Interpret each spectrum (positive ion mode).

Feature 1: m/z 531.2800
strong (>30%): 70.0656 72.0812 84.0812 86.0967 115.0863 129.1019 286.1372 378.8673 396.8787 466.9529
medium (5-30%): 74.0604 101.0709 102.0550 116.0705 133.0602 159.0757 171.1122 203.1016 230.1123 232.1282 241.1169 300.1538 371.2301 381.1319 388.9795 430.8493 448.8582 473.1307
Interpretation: By mass alone: 115.0863 C5H11N2O+, 86.0967 C5H12N+, 84.0812 C5H10N+, 72.0812 C4H10N+, 70.0656 C4H8N+. Often a marker: 86.0967 (leucine or isoleucine immonium), 84.0812 (lysine or pipecolate immonium), 70.0656 (proline immonium); isomers are possible. Retention time: 479 s.

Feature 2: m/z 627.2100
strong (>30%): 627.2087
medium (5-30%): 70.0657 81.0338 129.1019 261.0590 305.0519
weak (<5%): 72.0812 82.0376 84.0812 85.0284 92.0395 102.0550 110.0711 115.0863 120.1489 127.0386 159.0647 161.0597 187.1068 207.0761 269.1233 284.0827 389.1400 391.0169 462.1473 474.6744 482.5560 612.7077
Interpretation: By mass alone: 115.0863 C5H11N2O+, 84.0812 C5H10N+, 81.0338 C5H5O+, 72.0812 C4H10N+, 70.0657 C4H8N+. Often a marker: 70.0657 (proline immonium); isomers are possible. Retention time: 478 s.

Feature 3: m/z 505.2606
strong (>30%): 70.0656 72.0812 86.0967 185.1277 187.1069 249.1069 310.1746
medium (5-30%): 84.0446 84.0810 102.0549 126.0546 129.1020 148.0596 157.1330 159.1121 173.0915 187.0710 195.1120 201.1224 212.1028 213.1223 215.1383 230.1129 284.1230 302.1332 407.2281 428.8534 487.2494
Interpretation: By mass alone: 102.0549 C4H8NO2+, 86.0967 C5H12N+, 84.0446 C4H6NO+, 72.0812 C4H10N+, 70.0656 C4H8N+. Often a marker: 86.0967 (leucine or isoleucine immonium), 84.0446 (glutamate or glutamine fragment), 70.0656 (proline immonium); isomers are possible. Retention time: 479 s.

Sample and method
Source: Nostoc punctiforme
Acquired on: Q Exactive
Preparation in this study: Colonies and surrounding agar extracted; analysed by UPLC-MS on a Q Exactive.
Strain: ATCC 29133 (PCC 73102)
Genotype: pks2 knockout
Extract: agar surrounding colonies
Project: Nostoc punctiforme ATCC 29133
Repository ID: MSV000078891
